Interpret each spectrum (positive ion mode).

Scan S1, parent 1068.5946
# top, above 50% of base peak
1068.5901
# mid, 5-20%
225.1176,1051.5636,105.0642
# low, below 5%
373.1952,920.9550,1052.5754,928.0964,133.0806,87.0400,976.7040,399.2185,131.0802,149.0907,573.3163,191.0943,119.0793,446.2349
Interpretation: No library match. No formula scored well. Losses from the precursor: NH3 to 1051.5636. RT 1231 s. Collision energy 15.

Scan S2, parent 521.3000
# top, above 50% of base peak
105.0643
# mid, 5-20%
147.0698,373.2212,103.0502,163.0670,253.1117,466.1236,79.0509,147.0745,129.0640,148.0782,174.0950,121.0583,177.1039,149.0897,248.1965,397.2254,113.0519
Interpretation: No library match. No formula scored well. RT 1232 s. Collision energy 15.

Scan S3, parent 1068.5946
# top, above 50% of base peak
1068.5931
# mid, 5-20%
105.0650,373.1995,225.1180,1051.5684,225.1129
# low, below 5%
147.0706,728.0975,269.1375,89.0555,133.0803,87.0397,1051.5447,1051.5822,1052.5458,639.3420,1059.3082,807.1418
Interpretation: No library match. No formula scored well. Losses from the precursor: NH3 to 1051.5684. RT 1232 s. Collision energy 15.

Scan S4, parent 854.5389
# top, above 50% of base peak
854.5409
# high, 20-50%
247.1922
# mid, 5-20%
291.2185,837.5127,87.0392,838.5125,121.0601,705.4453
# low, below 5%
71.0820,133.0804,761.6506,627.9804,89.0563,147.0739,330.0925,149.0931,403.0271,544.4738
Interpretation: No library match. No formula scored well. Losses from the precursor: NH3 to 837.5127. RT 1235 s. Collision energy 15.

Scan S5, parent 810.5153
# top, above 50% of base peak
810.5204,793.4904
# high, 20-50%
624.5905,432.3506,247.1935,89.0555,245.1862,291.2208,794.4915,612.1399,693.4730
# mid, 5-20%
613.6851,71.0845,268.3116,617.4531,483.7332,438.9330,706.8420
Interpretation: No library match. No formula scored well. Losses from the precursor: NH3 to 793.4904. RT 1236 s. Collision energy 15.

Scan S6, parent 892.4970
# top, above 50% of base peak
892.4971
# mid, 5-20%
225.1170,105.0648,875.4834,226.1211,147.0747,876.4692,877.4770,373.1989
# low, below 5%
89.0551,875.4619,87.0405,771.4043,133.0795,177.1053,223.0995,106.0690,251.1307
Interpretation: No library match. No formula scored well. Losses from the precursor: NH3 to 875.4619. RT 1237 s. Collision energy 15.

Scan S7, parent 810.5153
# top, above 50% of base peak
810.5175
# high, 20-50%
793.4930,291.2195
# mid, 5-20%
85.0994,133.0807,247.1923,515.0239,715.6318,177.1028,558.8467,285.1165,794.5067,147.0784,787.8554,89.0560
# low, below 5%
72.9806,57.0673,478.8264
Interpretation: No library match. No formula scored well. Losses from the precursor: NH3 to 793.4930. RT 1237 s. Collision energy 15.

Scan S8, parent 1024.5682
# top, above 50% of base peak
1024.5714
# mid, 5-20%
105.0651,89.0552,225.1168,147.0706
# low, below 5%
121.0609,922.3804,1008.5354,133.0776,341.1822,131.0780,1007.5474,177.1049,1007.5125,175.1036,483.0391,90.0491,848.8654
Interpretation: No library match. No formula scored well. Losses from the precursor: NH3 to 1007.5474. RT 1242 s. Collision energy 15.

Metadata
Instrument: Waters SYNAPT G2-S
